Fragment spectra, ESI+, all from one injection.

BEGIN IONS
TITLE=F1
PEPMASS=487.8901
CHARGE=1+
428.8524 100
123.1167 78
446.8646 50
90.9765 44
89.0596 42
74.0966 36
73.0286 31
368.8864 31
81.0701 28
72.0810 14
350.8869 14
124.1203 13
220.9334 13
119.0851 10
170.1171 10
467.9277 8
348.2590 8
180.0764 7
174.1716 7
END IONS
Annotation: Reads as inorganic or metal-containing ion. (p = 0.80). tR 5.3 min.

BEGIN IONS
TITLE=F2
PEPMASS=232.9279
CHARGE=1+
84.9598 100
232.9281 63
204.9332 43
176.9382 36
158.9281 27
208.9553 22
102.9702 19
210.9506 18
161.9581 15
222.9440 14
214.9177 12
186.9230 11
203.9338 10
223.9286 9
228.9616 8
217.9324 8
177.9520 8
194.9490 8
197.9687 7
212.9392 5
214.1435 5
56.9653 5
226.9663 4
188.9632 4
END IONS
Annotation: Reads as inorganic or metal-containing ion. (p = 0.80). tR 5.3 min.

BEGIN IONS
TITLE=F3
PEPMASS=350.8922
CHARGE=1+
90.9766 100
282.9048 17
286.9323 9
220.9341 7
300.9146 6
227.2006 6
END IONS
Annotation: Reads as inorganic or metal-containing ion. (p = 0.80). tR 5.3 min.

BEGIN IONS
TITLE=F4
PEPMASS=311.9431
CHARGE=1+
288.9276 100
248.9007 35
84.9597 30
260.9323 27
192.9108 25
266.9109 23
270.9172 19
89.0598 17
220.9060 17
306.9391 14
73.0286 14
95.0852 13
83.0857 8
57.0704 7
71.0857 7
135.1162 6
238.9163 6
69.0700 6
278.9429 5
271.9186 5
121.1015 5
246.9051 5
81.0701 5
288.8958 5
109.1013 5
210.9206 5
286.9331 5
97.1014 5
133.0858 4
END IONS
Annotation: Reads as inorganic or metal-containing ion. (p = 0.80). tR 5.3 min.

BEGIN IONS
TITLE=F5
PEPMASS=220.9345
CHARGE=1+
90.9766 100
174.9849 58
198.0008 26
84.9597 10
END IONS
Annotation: Reads as inorganic or metal-containing ion. (p = 0.80). tR 5.3 min.

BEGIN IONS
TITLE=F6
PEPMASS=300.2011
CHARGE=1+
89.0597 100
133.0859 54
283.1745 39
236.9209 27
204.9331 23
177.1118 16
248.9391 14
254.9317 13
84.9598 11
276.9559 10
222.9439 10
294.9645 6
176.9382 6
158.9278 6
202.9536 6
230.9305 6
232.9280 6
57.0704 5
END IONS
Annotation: Likely Hexaethylene glycol, OCCOCCOCCOCCOCCOCCO (C12H26O7, [M+NH4]+). (p = 0.81). tR 5.3 min.
Possible structures for C12H26O7 [M+NH4]+ (probability): Hexaethylene glycol, OCCOCCOCCOCCOCCOCCO 0.81 | not listed 0.19

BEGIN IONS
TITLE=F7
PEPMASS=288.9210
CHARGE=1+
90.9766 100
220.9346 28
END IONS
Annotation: Reads as inorganic or metal-containing ion. (p = 0.80). tR 5.4 min.

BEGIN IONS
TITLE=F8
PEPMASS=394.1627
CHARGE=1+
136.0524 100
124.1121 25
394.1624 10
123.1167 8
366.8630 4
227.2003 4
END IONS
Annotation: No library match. Tentative formulas, best first: C16H29NO8P+, score 0.23. Small ions: 124.1121 C8H14N+, 123.1167 C9H15+. tR 5.4 min.

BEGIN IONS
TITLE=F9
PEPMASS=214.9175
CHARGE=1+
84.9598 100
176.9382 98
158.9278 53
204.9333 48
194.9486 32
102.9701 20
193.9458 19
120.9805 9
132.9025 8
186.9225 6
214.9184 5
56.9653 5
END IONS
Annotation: Reads as inorganic or metal-containing ion. (p = 0.80). tR 5.4 min.

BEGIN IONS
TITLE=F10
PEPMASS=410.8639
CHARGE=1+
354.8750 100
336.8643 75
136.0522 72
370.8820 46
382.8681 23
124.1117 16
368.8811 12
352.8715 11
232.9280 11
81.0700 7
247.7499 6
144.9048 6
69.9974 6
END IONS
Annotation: Reads as inorganic or metal-containing ion. This scan alone may not settle the call. (p = 0.78). tR 5.4 min.

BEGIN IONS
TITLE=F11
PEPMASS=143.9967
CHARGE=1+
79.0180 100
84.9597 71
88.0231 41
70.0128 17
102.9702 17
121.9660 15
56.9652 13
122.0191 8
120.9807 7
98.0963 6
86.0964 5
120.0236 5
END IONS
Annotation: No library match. Formula: undetermined. Small ions: 79.0180 C5H3O+. tR 5.5 min.

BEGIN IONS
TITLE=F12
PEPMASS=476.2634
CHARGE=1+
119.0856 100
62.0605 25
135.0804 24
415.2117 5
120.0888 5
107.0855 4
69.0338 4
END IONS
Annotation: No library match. Tentative formulas, best first: C26H38NO7+, score 0.86. Small ions: 135.0804 C9H11O+, 119.0856 C9H11+, 62.0605 C2H8NO+. tR 5.5 min.

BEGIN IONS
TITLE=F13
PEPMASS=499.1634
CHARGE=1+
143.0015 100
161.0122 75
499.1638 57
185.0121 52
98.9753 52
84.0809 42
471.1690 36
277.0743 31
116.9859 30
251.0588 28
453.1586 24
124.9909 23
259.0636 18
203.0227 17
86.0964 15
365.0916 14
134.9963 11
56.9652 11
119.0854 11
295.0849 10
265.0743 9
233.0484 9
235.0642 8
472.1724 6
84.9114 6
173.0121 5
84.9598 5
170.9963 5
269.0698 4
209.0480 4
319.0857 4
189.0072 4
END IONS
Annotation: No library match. Tentative formulas, best first: C24H27N4O6S+, score 0.08. Losses from the precursor: CO to 471.1690, CH2O2 to 453.1586. Small ions: 119.0854 C9H11+, 86.0964 C5H12N+, 84.0809 C5H10N+. Commonly read as 86.0964 (leucine or isoleucine immonium), 84.0809 (lysine or pipecolate immonium), though other structures fit. tR 5.5 min.

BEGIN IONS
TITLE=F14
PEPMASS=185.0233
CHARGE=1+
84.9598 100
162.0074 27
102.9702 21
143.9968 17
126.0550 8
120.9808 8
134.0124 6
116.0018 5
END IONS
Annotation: Probably not a sample metabolite as such: calcium adduct ion, CaC5H9N2O3+. (p = 0.93). tR 5.5 min.

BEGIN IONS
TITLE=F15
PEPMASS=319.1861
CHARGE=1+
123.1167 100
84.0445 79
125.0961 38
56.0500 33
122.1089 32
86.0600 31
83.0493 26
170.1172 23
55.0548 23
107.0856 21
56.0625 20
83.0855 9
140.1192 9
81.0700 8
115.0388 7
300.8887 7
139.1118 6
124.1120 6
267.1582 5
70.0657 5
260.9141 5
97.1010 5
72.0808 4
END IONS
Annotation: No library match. Tentative formulas, best first: C14H27N2O6+, score 0.53. If right, neutral C14H26N2O6, [M+H]+. Small ions: 125.0961 C8H13O+, 123.1167 C9H15+, 84.0445 C4H6NO+. Commonly read as 84.0445 (glutamate or glutamine fragment), though other structures fit. tR 5.5 min.

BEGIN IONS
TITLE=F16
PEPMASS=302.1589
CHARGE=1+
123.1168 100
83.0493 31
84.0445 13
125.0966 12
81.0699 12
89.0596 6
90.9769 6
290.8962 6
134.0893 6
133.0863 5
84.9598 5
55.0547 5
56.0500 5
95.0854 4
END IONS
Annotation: Tentative composition C14H24NO6+. (p = 0.57). tR 5.5 min.

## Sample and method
Instrument: Q Exactive
Study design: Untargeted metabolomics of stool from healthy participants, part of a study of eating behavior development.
Method: C18 RP-UHPLC, Q Exactive, positive mode
Run type: blank
Project: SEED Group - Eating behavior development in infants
